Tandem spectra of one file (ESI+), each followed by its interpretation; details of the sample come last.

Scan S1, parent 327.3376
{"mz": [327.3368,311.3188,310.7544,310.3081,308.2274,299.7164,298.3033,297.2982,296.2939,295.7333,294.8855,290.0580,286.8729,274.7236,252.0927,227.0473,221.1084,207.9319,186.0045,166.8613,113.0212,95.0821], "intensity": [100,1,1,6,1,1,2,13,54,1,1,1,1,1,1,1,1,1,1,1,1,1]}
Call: Precursor loses CH5N to 296.2939. Tentative formulas, best first: C20H43N2O+ (score 0.39, explains 33%). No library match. Observed at 468 s.

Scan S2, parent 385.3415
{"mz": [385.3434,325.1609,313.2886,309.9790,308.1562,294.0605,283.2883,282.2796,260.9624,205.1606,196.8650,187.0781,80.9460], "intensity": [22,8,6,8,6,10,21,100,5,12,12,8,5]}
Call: Tentative composition C22H45N2O3+. Observed at 468 s.

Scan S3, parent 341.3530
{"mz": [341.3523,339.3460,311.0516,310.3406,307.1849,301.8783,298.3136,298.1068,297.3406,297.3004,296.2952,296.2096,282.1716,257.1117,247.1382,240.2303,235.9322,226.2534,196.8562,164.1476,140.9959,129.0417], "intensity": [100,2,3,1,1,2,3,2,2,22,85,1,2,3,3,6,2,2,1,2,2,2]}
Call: Tentative composition C21H45N2O+. A better scan would help confirm this. Observed at 480 s.

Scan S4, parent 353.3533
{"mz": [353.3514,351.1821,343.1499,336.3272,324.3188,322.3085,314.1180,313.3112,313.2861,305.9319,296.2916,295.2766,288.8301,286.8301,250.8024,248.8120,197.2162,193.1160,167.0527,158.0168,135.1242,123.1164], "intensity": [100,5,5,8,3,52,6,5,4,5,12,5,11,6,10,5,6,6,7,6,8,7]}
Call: Tentative composition C22H45N2O+. A better scan would help confirm this. Observed at 481 s.

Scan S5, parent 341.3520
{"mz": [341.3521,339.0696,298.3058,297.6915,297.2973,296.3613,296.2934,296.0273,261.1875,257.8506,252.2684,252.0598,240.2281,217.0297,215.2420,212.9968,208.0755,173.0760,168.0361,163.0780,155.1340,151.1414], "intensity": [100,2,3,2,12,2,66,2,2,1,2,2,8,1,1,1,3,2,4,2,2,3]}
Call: Tentative composition C21H45N2O+. (p = 0.71). Observed at 482 s.
Ranked candidates for C21H44N2O [M+H]+: N-[3-(dimethylamino)propyl]hexadecanamide, CCCCCCCCCCCCCCCC(=O)NCCCN(C)C 26%; N-[2-(dimethylamino)ethyl]heptadecanamide, CCCCCCCCCCCCCCCCC(=O)NCCN(C)C 11%; N-[2-(dimethylamino)ethyl]-N-methylhexadecanamide, CCCCCCCCCCCCCCCC(=O)N(C)CCN(C)C 4%; not listed 59%
Peaks: 296.2934 C19H38NO+ (loss of C2H7N); 341.3521 C21H45N2O+ precursor

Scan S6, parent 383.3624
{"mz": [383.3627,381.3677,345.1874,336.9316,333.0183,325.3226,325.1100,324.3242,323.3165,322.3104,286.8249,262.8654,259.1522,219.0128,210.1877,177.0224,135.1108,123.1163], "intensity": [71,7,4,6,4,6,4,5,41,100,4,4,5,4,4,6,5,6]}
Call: Tentative composition C23H47N2O2+. Observed at 484 s.

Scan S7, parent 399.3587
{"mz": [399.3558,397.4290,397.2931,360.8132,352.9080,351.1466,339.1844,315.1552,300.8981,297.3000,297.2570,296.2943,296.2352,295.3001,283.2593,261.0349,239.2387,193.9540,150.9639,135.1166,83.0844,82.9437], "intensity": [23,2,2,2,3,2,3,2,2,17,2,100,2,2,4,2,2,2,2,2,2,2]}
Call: Tentative composition C23H47N2O3+. This ion alone may not settle the call. Observed at 490 s.

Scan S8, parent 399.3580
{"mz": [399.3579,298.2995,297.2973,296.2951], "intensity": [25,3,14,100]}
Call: Tentative composition C23H47N2O3+. This ion alone may not settle the call. Observed at 491 s.

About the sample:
MS platform: maXis
This injection: run type: standard; method: maXis
Title: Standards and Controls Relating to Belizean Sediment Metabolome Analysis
Tags: Sediment metabolome
